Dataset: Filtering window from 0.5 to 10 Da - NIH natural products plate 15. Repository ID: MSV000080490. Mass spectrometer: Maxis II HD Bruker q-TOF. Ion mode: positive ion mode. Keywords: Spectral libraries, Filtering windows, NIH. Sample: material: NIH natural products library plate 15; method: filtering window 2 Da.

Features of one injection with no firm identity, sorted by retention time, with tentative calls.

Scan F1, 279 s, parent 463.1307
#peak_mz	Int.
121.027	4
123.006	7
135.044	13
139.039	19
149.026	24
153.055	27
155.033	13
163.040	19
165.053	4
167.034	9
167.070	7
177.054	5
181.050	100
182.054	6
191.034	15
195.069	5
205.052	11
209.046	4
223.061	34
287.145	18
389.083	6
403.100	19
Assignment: Tentative formulas, best first: C20H23N4O7S+ (score 0.20, explains 100%).

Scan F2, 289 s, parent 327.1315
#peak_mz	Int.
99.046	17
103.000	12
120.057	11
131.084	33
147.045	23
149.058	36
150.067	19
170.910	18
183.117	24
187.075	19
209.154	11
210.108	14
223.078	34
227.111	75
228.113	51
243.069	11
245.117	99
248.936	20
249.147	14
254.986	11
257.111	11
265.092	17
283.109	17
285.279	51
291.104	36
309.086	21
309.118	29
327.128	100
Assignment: Neutral losses: H2O to 309.118.

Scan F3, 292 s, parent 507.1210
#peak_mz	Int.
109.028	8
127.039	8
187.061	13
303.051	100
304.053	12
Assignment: Likely Quercetin-3-O-glucosyl-6''-acetate, CC(=O)OCC1OC(Oc2c(-c3ccc(O)c(O)c3)oc3cc(O)cc(O)c3c2=O)C(O)C(O)C1O or a close isomer (C23H22O13, [M+H]+). Class: Flavonoids.
Annotated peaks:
303.051 C15H11O7+
187.061 C8H11O5+
127.039 C6H7O3+
109.028 C6H5O2+
Ranked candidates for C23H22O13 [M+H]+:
Quercetin-3-O-glucosyl-6''-acetate, CC(=O)OCC1OC(Oc2c(-c3ccc(O)c(O)c3)oc3cc(O)cc(O)c3c2=O)C(O)C(O)C1O (0.19)
none of these (0.81)

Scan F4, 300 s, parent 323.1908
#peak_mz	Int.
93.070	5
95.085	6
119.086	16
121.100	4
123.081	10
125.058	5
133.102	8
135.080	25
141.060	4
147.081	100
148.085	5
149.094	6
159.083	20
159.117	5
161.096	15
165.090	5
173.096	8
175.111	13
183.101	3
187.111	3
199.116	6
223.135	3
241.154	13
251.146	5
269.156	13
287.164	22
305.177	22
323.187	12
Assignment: Neutral losses: 3 H2O to 269.156. Small ions: 159.117 C12H15+, 133.102 C10H13+, 119.086 C9H11+, 93.070 C7H9+. Tentative formulas, best first: C15H31O5S+ (score 0.30, explains 76%).

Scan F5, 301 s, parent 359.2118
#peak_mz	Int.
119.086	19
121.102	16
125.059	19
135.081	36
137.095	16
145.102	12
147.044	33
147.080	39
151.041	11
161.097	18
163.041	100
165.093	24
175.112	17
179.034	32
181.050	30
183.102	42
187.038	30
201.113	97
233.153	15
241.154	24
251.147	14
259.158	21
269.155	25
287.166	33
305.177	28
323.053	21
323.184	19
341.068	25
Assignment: Neutral losses: 3 H2O to 305.177. Small ions: 145.102 C11H13+, 121.102 C9H13+, 119.086 C9H11+.

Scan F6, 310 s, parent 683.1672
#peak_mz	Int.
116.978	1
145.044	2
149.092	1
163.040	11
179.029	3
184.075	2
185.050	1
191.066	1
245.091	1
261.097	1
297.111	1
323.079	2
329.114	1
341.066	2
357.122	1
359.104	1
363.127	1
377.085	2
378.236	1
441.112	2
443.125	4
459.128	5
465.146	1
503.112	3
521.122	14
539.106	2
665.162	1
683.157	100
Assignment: Tentative composition C31H32NaO16+. This scan alone may not settle the call.
Annotated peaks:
683.157 precursor
359.104 C24H16NaO2+
329.114 C20H18NaO3+
323.079 C15H15O8+
261.097 C11H17O7+
163.040 C9H7O3+
Ranked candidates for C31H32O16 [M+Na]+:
CC(O)(CC(=O)O)CC(=O)OC1C(OC(=O)C=Cc2ccc(O)c(O)c2)CC(O)(C(=O)O)CC1OC(=O)C=Cc1ccc(O)c(O)c1 (0.09)
COC(=O)C1(O)CC(OC(=O)C=Cc2ccc(O)c(O)c2)C(OC(=O)C(C)(O)CC(=O)O)C(OC(=O)C=Cc2ccc(O)c(O)c2)C1 (0.08)
CC(O)(CC(=O)O)CC(=O)OC1CC(O)(C(=O)O)CC(OC(=O)C=Cc2ccc(O)c(O)c2)C1OC(=O)C=Cc1ccc(O)c(O)c1 (0.04)
none of these (0.79)

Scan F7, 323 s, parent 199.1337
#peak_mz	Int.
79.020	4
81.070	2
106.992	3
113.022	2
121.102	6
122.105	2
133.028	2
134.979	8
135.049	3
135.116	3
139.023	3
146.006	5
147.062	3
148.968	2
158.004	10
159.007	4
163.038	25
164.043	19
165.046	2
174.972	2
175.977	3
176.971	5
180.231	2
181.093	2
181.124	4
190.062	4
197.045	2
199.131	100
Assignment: Neutral losses: H2O to 181.124, CH2O2 + H2O to 135.116. Small ions: 121.102 C9H13+, 81.070 C6H9+.

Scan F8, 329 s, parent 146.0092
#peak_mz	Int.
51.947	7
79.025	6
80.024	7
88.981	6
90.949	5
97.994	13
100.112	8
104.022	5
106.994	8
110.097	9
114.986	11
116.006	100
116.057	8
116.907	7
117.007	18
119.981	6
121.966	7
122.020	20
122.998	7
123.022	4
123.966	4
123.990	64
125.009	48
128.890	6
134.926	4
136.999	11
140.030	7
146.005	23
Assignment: No annotation.

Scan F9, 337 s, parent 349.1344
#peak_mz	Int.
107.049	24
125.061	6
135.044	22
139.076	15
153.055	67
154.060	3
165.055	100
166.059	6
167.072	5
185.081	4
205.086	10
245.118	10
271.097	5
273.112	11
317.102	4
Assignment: Small ions: 125.061 C7H9O2+. Tentative formulas, best first: C16H21N4O3S+ (score 0.48, explains 91%).

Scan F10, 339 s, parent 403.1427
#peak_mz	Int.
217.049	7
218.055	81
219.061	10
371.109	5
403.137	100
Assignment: [M+Na]+ of C19H24O8; best candidate, uncertain: COC(=O)c1c(C)cc(O)c(C)c1OC1C(=O)C(C)=C(O)C(O)C1(C)OC. Class: Benzene and substituted derivatives.
Annotated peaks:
403.137 precursor
371.109 C18H20NaO7+ (CH4O lost)
Ranked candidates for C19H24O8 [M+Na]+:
COC(=O)c1c(C)cc(O)c(C)c1OC1C(=O)C(C)=C(O)C(O)C1(C)OC (0.50)
COC(=O)c1c(C)cc(OC2=C(C)C(=O)C(O)C(C)(OC)C2O)c(C)c1O (0.37)
none of these (0.13)

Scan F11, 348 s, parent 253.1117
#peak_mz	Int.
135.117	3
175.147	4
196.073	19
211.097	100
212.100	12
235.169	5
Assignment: Tentative formulas, best first: C14H13N4O+ (score 0.11, explains 46%).

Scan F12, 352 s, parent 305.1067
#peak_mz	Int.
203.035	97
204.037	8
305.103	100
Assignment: Tentative composition C16H17O6+.
Annotated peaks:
305.103 precursor
203.035 C11H7O4+ (C5H10O2 lost)

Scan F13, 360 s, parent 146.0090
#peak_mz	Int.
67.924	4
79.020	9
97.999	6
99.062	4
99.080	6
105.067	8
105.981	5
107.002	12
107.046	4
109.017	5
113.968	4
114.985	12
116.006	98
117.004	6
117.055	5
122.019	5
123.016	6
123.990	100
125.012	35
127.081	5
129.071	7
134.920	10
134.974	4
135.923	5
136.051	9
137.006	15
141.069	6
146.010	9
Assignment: Not annotated.

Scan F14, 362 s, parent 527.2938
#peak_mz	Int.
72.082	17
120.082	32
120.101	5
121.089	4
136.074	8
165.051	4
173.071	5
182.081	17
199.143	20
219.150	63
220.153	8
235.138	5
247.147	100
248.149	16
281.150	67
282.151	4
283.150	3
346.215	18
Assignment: [M+H]+ of C28H38N4O6; a weak lead is Bilaid B, CC(C)C(NC(=O)C(N)Cc1ccccc1)C(=O)NC(C(=O)NC(Cc1ccc(O)cc1)C(=O)O)C(C)C or something close to it. Class: Carboxylic acids and derivatives.
Annotated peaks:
281.150 C14H21N2O4+
247.147 C19H19+
219.150 C13H19N2O+
199.143 C10H19N2O2+
182.081 C9H12NO3+
173.071 C10H9N2O+
165.051 C4H9N2O5+
120.082 C8H10N+
Ranked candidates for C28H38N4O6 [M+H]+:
Bilaid B, CC(C)C(NC(=O)C(N)Cc1ccccc1)C(=O)NC(C(=O)NC(Cc1ccc(O)cc1)C(=O)O)C(C)C (0.63)
none of these (0.37)

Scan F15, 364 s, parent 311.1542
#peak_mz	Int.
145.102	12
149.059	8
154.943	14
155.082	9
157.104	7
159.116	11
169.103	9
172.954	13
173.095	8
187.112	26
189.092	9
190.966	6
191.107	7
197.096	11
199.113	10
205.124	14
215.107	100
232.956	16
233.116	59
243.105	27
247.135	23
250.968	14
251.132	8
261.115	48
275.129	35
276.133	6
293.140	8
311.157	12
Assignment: Reads as calcium adduct ion (CaC15H27O4+).

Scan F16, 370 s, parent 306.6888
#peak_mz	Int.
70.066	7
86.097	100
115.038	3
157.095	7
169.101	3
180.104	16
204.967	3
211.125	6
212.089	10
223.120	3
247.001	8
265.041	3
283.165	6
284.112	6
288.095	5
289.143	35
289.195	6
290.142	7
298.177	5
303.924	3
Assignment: Small ions: 86.097 C5H12N+, 70.066 C4H8N+. Often a marker: 86.097 (leucine or isoleucine immonium); isomers are possible.

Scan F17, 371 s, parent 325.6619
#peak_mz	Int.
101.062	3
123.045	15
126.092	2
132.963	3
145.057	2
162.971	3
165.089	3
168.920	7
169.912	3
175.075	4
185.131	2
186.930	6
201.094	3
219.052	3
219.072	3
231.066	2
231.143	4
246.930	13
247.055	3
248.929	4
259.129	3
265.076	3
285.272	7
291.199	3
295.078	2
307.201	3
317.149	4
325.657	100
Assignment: Small ions: 123.045 C7H7O2+.

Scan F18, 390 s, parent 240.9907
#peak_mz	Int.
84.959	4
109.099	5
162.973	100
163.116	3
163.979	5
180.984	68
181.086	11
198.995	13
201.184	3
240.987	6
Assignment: Likely inorganic or metal-containing ion.

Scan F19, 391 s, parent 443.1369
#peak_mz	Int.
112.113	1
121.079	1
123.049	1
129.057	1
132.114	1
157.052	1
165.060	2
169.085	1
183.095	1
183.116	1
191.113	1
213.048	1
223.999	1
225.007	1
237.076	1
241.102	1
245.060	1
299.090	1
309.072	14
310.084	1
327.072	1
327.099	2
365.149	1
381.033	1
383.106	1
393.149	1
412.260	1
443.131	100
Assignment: Tentative composition C21H24NaO9+. This scan alone may not settle the call.
Annotated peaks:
443.131 precursor
327.072 C14H15O9+ (C7H9Na lost)
309.072 C16H14NaO5+ (C5H10O4 lost)
245.060 C15H10NaO2+ (C6H14O7 lost)
241.102 C19H13+
183.116 C14H15+
169.085 C7H14NaO3+
